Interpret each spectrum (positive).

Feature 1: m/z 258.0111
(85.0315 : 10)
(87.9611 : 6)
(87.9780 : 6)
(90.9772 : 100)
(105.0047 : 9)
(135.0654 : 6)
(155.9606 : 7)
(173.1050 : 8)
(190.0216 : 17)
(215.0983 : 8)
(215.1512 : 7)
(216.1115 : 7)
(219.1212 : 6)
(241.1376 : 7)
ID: Reads as inorganic or metal-containing ion. A better scan would help confirm this. RT 9.6 min.

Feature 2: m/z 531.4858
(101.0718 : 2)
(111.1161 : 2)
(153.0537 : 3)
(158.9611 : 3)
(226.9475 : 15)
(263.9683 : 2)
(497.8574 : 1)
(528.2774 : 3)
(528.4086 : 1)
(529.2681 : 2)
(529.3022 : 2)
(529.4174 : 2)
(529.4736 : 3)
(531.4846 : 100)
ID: Composition C32H64N2NaO2+; not identified further. This ion alone may not settle the call. RT 9.6 min.

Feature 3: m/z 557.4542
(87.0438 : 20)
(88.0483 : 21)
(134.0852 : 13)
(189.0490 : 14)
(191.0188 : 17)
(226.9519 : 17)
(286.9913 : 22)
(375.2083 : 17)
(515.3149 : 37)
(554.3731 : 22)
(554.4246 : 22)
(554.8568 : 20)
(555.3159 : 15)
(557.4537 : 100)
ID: Best ion formula, uncertain: C34H62NaO4+. This ion alone may not settle the call. Some main peaks are unassigned, so the spectrum may be mixed. RT 9.6 min.

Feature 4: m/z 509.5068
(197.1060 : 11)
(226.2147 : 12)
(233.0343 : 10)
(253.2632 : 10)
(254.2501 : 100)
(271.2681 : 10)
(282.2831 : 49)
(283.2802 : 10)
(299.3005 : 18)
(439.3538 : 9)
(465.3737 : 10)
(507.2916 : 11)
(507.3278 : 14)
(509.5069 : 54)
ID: Composition C32H65N2O2+; not identified further. A better scan would help confirm this. RT 9.6 min.

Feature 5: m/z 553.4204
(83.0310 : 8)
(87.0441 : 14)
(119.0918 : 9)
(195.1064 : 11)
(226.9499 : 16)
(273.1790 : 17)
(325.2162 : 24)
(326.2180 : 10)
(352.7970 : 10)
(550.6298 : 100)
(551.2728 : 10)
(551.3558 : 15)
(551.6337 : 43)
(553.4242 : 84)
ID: Best ion formula, uncertain: C34H58NaO4+. A better scan would help confirm this. Some main peaks are unassigned, so the spectrum may be mixed. RT 9.6 min.

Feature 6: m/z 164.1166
(82.0650 : 6) C5H8N+ loss of C4H6N2
(83.0665 : 8)
(84.0412 : 5)
(91.9611 : 8)
(107.0609 : 10) C6H7N2+ loss of C3H7N
(119.0655 : 6)
(122.0811 : 5)
(123.0898 : 6)
(123.9791 : 8)
(124.0873 : 100) C6H10N3+ loss of C3H4
(125.0854 : 7)
(133.0651 : 5)
(141.0655 : 5)
(164.1177 : 26) precursor
ID: Likely formula C9H13N3 ([M+H]+, ion C9H14N3+). A better scan would help confirm this. RT 9.6 min.

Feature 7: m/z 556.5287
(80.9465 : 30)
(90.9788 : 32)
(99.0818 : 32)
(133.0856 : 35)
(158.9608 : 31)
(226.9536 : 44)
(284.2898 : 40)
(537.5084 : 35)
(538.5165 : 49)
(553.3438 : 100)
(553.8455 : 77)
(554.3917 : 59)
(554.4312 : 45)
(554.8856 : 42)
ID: Best ion formula, uncertain: C34H70NO4+. A better scan would help confirm this. Some main peaks are unassigned, so the spectrum may be mixed. RT 9.7 min.

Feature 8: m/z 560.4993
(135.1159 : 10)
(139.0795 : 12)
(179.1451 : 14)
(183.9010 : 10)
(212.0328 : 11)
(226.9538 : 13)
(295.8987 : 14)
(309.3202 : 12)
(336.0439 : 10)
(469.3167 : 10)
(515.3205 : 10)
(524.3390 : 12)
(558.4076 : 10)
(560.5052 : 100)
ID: Best ion formula, uncertain: C36H66NO3+. A better scan would help confirm this. RT 9.7 min.

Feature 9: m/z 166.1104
(83.0612 : 3)
(84.0454 : 3)
(85.0346 : 2)
(107.0618 : 6) C6H7N2+ loss of CH5N3
(120.0826 : 2)
(124.0866 : 100) C6H10N3+ loss of CH2N2
(125.0697 : 2)
(125.0864 : 6)
(148.0925 : 8)
(149.0953 : 3)
ID: Best ion formula, uncertain: C7H12N5+. A better scan would help confirm this. RT 9.7 min.
Ranked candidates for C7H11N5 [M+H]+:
- 0.13 2-(4,6-dimethylpyrimidin-2-yl)guanidine, Cc1cc(C)nc(N=C(N)N)n1
- 0.05 2-(2,6-dimethylpyrimidin-4-yl)guanidine, Cc1cc(N=C(N)N)nc(C)n1
- 0.82 something else

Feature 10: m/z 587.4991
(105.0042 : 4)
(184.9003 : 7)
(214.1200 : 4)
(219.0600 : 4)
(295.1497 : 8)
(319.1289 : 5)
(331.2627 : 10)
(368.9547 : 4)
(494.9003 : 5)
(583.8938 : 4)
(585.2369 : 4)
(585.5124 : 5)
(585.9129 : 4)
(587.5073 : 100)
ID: Best ion formula, uncertain: C38H67O4+. A better scan would help confirm this. RT 9.8 min.

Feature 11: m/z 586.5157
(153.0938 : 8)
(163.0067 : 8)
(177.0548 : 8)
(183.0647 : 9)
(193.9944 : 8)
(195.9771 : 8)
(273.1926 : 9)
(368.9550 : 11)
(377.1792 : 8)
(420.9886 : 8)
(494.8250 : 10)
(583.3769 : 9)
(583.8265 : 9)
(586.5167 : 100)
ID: Composition C36H69NNaO3+; not identified further. This ion alone may not settle the call. RT 9.8 min.

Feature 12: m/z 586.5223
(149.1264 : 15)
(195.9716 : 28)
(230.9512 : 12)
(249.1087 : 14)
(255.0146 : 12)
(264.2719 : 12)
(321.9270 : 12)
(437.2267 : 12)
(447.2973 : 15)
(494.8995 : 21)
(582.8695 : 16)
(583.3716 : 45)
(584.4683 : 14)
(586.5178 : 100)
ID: Composition C36H69NNaO3+; not identified further. This ion alone may not settle the call. Some main peaks are unassigned, so the spectrum may be mixed. RT 9.8 min.

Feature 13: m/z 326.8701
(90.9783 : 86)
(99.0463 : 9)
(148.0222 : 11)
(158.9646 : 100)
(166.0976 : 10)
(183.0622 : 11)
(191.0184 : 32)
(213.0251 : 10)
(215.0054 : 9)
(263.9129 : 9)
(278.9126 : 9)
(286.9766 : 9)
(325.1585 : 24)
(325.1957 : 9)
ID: Reads as inorganic or metal-containing ion. A better scan would help confirm this. RT 9.9 min.

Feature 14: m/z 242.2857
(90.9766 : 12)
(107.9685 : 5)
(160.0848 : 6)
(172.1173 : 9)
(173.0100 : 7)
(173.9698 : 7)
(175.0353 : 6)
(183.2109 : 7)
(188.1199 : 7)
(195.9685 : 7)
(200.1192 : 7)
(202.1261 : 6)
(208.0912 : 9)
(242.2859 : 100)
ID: Best ion formula, uncertain: C16H36N+. A better scan would help confirm this. RT 9.9 min.

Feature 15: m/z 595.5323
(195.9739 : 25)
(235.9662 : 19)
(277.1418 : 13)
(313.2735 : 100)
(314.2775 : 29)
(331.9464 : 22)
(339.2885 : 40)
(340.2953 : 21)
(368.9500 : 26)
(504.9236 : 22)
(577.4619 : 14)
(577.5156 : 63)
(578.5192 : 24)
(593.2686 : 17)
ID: Best ion formula, uncertain: C37H71O5+. RT 9.9 min.

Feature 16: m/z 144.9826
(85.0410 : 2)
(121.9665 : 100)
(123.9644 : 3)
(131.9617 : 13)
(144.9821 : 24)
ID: Best ion formula, uncertain: C5H2N2NaS+. A better scan would help confirm this. Some main peaks are unassigned, so the spectrum may be mixed. RT 9.9 min.

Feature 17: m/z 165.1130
(83.0595 : 4)
(84.0447 : 5)
(93.0691 : 3)
(123.0618 : 3)
(123.0909 : 9) C7H11N2+ loss of CH2N2
(124.0865 : 100) C6H10N3+ loss of C2H3N
(125.0496 : 5)
(125.0703 : 5)
(125.0889 : 8)
(147.0885 : 4)
(148.0909 : 7)
(149.0734 : 2)
(150.0733 : 4)
(165.1103 : 32)
ID: Composition C8H13N4+; not identified further. A better scan would help confirm this. RT 10.0 min.

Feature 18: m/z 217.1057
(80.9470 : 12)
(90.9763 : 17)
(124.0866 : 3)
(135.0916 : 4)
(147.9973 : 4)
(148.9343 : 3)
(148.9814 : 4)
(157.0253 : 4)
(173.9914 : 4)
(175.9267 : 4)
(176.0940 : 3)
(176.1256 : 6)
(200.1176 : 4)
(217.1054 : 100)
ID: Reads as inorganic or metal-containing ion. A better scan would help confirm this. RT 10.0 min.

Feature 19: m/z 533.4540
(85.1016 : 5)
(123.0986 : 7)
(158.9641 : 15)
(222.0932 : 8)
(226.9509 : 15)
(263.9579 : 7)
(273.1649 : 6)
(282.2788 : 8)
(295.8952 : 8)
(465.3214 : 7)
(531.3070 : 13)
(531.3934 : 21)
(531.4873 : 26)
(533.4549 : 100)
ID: Composition C32H62NaO4+; not identified further. This ion alone may not settle the call. RT 10.0 min.

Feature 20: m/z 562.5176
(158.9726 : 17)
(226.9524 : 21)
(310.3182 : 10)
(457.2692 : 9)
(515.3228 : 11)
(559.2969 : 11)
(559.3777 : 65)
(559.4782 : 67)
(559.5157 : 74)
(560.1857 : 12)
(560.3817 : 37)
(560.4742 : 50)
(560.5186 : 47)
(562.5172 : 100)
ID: Best ion formula, uncertain: C36H68NO3+. A better scan would help confirm this. Some main peaks are unassigned, so the spectrum may be mixed. RT 10.0 min.

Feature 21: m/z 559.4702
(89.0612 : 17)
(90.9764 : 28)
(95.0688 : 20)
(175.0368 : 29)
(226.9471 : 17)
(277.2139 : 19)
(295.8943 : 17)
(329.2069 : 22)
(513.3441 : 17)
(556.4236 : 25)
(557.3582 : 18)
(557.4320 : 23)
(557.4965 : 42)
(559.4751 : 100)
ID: Best ion formula, uncertain: C36H63O4+. A better scan would help confirm this. RT 10.0 min.

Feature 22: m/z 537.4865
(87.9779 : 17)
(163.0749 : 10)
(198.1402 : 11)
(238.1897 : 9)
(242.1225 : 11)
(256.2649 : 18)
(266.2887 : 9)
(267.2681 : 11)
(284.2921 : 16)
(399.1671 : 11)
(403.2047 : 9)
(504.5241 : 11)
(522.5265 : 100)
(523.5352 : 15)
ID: Best ion formula, uncertain: C34H65O4+. A better scan would help confirm this. Some main peaks are unassigned, so the spectrum may be mixed. RT 10.0 min.

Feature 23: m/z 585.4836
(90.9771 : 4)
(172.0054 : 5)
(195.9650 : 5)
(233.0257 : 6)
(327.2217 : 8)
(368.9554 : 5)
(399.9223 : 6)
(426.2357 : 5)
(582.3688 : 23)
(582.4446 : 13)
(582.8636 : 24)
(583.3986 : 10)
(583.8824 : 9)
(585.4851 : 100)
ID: Best ion formula, uncertain: C36H66NaO4+. A better scan would help confirm this. RT 10.0 min.

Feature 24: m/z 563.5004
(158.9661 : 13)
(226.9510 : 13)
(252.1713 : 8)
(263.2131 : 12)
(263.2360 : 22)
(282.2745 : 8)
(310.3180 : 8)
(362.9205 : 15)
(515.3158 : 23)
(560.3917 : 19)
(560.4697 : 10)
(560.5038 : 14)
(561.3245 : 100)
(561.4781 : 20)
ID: Best ion formula, uncertain: C36H67O4+. A better scan would help confirm this. Some main peaks are unassigned, so the spectrum may be mixed. RT 10.0 min.

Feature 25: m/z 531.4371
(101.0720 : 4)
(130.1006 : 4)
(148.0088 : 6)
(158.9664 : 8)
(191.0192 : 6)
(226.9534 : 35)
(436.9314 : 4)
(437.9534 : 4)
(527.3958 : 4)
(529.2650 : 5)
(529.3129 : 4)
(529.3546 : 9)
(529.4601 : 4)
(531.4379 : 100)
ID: Best ion formula, uncertain: C32H60NaO4+. This ion alone may not settle the call. RT 10.1 min.

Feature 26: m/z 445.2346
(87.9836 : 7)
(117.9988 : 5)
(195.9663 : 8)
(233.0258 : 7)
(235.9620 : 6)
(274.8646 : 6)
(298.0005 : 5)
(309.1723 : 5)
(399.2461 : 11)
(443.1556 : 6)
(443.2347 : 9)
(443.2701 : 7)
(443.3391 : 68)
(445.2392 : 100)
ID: Unknown. RT 10.1 min.

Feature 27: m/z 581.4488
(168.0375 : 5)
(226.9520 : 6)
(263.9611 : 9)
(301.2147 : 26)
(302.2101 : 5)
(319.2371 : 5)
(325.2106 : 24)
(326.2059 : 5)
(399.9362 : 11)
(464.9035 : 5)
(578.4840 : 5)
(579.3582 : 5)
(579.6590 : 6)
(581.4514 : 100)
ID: Best ion formula, uncertain: C36H62NaO4+. A better scan would help confirm this. RT 10.2 min.

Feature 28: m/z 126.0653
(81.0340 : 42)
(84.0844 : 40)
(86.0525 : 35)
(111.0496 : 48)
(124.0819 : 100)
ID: Best ion formula, uncertain: C5H8N3O+. A better scan would help confirm this. RT 10.2 min.

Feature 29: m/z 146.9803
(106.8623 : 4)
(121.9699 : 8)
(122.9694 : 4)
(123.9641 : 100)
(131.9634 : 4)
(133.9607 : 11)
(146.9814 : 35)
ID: Reads as inorganic or metal-containing ion. RT 10.2 min.

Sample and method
Source: Homo sapiens
MS platform: impact
Material: feces
Clinical group: healthy
Method: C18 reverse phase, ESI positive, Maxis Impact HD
Time: day 2
Extract: ethanol-water (9:1)
Study: Malawi Legume Study
